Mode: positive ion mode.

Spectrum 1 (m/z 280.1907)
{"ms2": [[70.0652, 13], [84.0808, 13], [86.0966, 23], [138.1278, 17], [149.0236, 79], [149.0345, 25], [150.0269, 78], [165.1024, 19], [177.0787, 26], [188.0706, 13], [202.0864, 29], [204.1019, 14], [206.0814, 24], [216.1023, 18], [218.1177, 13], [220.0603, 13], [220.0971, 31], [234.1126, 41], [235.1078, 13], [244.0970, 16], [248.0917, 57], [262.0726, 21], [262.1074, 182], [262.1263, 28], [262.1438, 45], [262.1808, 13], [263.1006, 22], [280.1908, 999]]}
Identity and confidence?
Ion formula probably C16H26NO3+. The call may need more than this one scan. tR 437 s.

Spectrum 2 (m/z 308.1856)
{"ms2": [[84.0443, 16], [84.0807, 14], [86.0965, 20], [110.0600, 16], [126.0550, 32], [138.0551, 99], [144.0656, 32], [168.0654, 40, "C8H10NO3+"], [170.0808, 17, "C8H12NO3+"], [186.0762, 29, "C8H12NO4+"], [217.0835, 19], [230.0805, 14], [234.1120, 19, "C13H16NO3+ (C4H10O lost)"], [244.0968, 15], [246.1117, 16], [248.0911, 17], [248.1277, 16, "C14H18NO3+ (C3H8O lost)"], [261.9724, 17], [262.1060, 27], [272.0914, 15], [276.1061, 18], [276.1463, 28], [290.1012, 73], [290.1209, 34], [290.1387, 36], [290.1753, 23, "C17H24NO3+ (H2O lost)"], [291.1345, 30], [308.1849, 999, "precursor"]]}
Best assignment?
Ion formula probably C17H26NO4+. The call may need more than this one scan. tR 439 s.

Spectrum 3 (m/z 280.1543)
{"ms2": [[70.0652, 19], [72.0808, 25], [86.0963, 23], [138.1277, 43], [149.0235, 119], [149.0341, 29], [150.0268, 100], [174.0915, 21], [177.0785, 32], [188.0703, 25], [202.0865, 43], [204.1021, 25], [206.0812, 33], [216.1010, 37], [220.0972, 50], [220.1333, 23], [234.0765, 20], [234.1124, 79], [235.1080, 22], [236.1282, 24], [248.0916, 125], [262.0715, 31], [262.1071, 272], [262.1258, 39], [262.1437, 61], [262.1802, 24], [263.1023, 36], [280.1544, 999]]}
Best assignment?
Ion formula probably C15H22NO4+. tR 438 s.

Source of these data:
Listed for the study as a whole: Synechococcus, environmental samples
Acquired on: Q Exactive HF
Study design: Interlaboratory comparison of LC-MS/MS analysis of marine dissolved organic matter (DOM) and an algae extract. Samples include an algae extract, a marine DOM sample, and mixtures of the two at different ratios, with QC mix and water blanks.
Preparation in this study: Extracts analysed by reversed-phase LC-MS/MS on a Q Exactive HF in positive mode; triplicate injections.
Method: positive mode LC-MS/MS, Q Exactive HF
Study: DOM Interlab-LCMS 2021 - Lab24
Keywords: InterLab Study, DOM
MassIVE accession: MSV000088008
